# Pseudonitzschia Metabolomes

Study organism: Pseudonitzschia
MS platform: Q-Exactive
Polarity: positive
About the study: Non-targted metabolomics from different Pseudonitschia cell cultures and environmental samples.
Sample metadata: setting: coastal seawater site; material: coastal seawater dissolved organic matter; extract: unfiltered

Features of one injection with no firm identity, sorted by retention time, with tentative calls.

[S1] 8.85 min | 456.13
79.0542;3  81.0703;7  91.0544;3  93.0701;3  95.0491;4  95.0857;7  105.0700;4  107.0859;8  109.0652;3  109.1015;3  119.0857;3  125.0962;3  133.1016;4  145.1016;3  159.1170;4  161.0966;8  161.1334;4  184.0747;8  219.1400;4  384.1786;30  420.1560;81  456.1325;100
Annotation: Fragments with one fitting formula: 159.1170 C12H15+, 133.1016 C10H13+, 107.0859 C8H11+, 105.0700 C8H9+, 95.0857 C7H11+, 81.0703 C6H9+.

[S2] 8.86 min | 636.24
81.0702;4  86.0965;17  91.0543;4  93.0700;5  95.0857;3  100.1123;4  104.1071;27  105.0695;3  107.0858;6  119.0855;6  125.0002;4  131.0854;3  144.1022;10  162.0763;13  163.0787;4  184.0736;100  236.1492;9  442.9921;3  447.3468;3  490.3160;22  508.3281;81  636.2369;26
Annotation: Fragments with one fitting formula: 162.0763 C6H12NO4+, 144.1022 C7H14NO2+, 119.0855 C9H11+, 107.0858 C8H11+, 104.1071 C5H14NO+, 93.0700 C7H9+, 86.0965 C5H12N+. Possible markers: 104.1071 (choline).

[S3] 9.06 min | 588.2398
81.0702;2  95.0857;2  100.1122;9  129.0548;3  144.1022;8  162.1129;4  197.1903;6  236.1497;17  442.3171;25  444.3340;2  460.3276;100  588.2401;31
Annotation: Fragments with one fitting formula: 144.1022 C7H14NO2+, 100.1122 C6H14N+.

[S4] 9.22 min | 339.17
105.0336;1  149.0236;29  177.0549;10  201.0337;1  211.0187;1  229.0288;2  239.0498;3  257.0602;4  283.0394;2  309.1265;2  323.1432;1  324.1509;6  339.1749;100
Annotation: Not annotated.

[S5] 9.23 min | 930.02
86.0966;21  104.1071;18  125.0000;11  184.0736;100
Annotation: Fragments with one fitting formula: 104.1071 C5H14NO+, 86.0966 C5H12N+. Possible markers: 104.1071 (choline).

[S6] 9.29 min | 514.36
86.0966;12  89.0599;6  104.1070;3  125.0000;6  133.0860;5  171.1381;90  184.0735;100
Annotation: Fragments with one fitting formula: 171.1381 C10H19O2+, 89.0599 C4H9O2+, 86.0966 C5H12N+.

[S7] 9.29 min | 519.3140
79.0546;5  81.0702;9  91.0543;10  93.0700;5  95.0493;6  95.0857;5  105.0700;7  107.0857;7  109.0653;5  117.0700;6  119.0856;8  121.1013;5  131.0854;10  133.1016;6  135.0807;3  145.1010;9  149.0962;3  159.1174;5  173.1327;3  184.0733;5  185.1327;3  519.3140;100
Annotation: Fragments with one fitting formula: 173.1327 C13H17+, 159.1174 C12H15+, 149.0962 C10H13O+, 145.1010 C11H13+, 135.0807 C9H11O+, 133.1016 C10H13+, 131.0854 C10H11+, 121.1013 C9H13+, 119.0856 C9H11+, 117.0700 C9H9+, 109.0653 C7H9O+, 107.0857 C8H11+, 105.0700 C8H9+, 95.0857 C7H11+, 95.0493 C6H7O+, 93.0700 C7H9+, 91.0543 C7H7+, 81.0702 C6H9+, 79.0546 C6H7+. Possible markers: 91.0543 (benzyl or tropylium).

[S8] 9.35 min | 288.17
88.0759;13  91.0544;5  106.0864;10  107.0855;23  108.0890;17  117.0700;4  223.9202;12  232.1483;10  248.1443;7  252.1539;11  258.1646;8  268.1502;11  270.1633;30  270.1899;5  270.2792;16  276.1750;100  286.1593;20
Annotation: Fragments with one fitting formula: 107.0855 C8H11+, 106.0864 C4H12NO2+, 88.0759 C4H10NO+.

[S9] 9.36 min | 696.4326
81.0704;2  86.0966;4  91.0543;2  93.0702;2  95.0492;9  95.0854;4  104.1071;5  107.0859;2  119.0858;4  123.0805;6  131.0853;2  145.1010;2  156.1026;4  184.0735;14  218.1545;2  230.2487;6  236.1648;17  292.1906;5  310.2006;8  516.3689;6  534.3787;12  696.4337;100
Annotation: Fragments with one fitting formula: 156.1026 C8H14NO2+, 145.1010 C11H13+, 131.0853 C10H11+, 123.0805 C8H11O+, 119.0858 C9H11+, 107.0859 C8H11+, 104.1071 C5H14NO+, 95.0854 C7H11+, 95.0492 C6H7O+, 93.0702 C7H9+, 91.0543 C7H7+, 86.0966 C5H12N+, 81.0704 C6H9+. Possible markers: 104.1071 (choline).

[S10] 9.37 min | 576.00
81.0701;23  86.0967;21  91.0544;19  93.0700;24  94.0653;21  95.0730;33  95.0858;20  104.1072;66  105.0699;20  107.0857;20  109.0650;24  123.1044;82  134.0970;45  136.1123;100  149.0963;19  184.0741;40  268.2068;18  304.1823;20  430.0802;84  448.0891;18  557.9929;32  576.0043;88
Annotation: Fragments with one fitting formula: 149.0963 C10H13O+, 136.1123 C9H14N+, 134.0970 C9H12N+, 109.0650 C7H9O+, 107.0857 C8H11+, 105.0699 C8H9+, 104.1072 C5H14NO+, 95.0858 C7H11+, 94.0653 C6H8N+, 93.0700 C7H9+, 91.0544 C7H7+, 86.0967 C5H12N+, 81.0701 C6H9+. Possible markers: 104.1072 (choline), 91.0544 (benzyl or tropylium).

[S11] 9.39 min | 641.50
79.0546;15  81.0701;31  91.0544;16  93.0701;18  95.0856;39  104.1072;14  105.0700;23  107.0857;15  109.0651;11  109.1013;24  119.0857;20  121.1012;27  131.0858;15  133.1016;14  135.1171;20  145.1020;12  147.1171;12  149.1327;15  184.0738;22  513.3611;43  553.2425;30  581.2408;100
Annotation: Fragments with one fitting formula: 149.1327 C11H17+, 147.1171 C11H15+, 135.1171 C10H15+, 133.1016 C10H13+, 131.0858 C10H11+, 121.1012 C9H13+, 119.0857 C9H11+, 109.1013 C8H13+, 109.0651 C7H9O+, 107.0857 C8H11+, 105.0700 C8H9+, 104.1072 C5H14NO+, 95.0856 C7H11+, 93.0701 C7H9+, 91.0544 C7H7+, 81.0701 C6H9+, 79.0546 C6H7+. Possible markers: 91.0544 (benzyl or tropylium).

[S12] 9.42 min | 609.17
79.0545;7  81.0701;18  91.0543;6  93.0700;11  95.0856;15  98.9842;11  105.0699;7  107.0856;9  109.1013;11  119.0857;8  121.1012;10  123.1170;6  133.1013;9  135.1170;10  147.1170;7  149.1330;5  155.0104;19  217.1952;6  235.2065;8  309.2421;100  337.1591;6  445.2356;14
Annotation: Fragments with one fitting formula: 149.1330 C11H17+, 147.1170 C11H15+, 135.1170 C10H15+, 133.1013 C10H13+, 123.1170 C9H15+, 121.1012 C9H13+, 119.0857 C9H11+, 109.1013 C8H13+, 107.0856 C8H11+, 105.0699 C8H9+, 95.0856 C7H11+, 93.0700 C7H9+, 91.0543 C7H7+, 81.0701 C6H9+, 79.0545 C6H7+.

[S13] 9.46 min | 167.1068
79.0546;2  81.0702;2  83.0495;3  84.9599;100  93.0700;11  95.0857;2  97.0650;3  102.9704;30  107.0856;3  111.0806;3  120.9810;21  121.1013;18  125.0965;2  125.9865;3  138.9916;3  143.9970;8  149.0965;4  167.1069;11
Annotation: Fragments with one fitting formula: 121.1013 C9H13+, 93.0700 C7H9+.

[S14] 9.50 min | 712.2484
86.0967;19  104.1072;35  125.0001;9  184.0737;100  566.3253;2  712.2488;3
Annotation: Fragments with one fitting formula: 104.1072 C5H14NO+, 86.0967 C5H12N+. Possible markers: 104.1072 (choline).

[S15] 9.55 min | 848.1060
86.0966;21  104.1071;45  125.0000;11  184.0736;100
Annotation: Fragments with one fitting formula: 104.1071 C5H14NO+, 86.0966 C5H12N+. Possible markers: 104.1071 (choline).

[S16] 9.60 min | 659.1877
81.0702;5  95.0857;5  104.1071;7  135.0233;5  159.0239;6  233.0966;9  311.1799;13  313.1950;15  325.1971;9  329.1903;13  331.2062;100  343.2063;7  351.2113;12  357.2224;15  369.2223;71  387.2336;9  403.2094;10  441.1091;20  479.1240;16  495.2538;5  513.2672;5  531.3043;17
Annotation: Fragments with one fitting formula: 104.1071 C5H14NO+, 95.0857 C7H11+.

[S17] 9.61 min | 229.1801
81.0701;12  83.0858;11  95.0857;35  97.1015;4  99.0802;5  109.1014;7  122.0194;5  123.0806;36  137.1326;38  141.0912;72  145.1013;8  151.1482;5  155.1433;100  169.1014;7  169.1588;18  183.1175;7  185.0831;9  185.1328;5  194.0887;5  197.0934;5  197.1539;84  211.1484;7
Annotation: Fragments with one fitting formula: 169.1588 C11H21O+, 155.1433 C10H19O+, 141.0912 C8H13O2+, 137.1326 C10H17+, 109.1014 C8H13+, 95.0857 C7H11+, 83.0858 C6H11+, 81.0701 C6H9+.

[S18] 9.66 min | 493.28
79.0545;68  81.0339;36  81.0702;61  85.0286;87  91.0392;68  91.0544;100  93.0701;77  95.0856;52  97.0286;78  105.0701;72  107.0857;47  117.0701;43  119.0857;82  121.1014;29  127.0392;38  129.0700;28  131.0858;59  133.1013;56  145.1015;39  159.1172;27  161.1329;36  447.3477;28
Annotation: Fragments with one fitting formula: 161.1329 C12H17+, 159.1172 C12H15+, 145.1015 C11H13+, 133.1013 C10H13+, 131.0858 C10H11+, 129.0700 C10H9+, 127.0392 C6H7O3+, 121.1014 C9H13+, 119.0857 C9H11+, 117.0701 C9H9+, 107.0857 C8H11+, 105.0701 C8H9+, 97.0286 C5H5O2+, 95.0856 C7H11+, 93.0701 C7H9+, 91.0544 C7H7+, 91.0392 C3H7O3+, 85.0286 C4H5O2+, 81.0702 C6H9+, 81.0339 C5H5O+, 79.0545 C6H7+. Possible markers: 91.0544 (benzyl or tropylium).

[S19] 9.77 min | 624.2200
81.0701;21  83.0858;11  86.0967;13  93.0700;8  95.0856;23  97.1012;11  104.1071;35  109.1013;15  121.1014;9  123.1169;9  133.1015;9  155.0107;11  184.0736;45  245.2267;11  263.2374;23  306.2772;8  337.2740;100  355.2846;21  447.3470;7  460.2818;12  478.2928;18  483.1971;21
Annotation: Fragments with one fitting formula: 133.1015 C10H13+, 123.1169 C9H15+, 121.1014 C9H13+, 109.1013 C8H13+, 104.1071 C5H14NO+, 97.1012 C7H13+, 95.0856 C7H11+, 93.0700 C7H9+, 86.0967 C5H12N+, 83.0858 C6H11+, 81.0701 C6H9+. Possible markers: 104.1071 (choline).

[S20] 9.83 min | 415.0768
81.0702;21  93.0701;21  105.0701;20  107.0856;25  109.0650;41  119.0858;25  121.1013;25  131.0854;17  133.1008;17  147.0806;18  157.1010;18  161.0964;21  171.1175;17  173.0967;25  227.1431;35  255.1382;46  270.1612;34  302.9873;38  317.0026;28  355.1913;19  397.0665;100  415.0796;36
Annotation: Fragments with one fitting formula: 171.1175 C13H15+, 157.1010 C12H13+, 131.0854 C10H11+, 121.1013 C9H13+, 119.0858 C9H11+, 109.0650 C7H9O+, 107.0856 C8H11+, 105.0701 C8H9+, 93.0701 C7H9+, 81.0702 C6H9+.

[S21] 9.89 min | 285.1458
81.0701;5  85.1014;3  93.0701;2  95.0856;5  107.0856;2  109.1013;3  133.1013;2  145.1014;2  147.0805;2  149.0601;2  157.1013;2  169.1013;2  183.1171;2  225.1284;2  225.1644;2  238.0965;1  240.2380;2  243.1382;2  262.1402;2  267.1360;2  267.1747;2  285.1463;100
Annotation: Fragments with one fitting formula: 157.1013 C12H13+, 145.1014 C11H13+, 133.1013 C10H13+, 109.1013 C8H13+, 107.0856 C8H11+, 95.0856 C7H11+, 93.0701 C7H9+, 85.1014 C6H13+, 81.0701 C6H9+.

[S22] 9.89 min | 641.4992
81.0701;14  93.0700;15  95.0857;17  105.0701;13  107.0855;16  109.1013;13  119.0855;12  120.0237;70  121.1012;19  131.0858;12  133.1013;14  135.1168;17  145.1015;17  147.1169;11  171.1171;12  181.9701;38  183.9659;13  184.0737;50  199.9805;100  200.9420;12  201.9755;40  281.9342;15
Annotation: Fragments with one fitting formula: 171.1171 C13H15+, 147.1169 C11H15+, 145.1015 C11H13+, 135.1168 C10H15+, 133.1013 C10H13+, 131.0858 C10H11+, 121.1012 C9H13+, 119.0855 C9H11+, 109.1013 C8H13+, 107.0855 C8H11+, 105.0701 C8H9+, 95.0857 C7H11+, 93.0700 C7H9+, 81.0701 C6H9+.
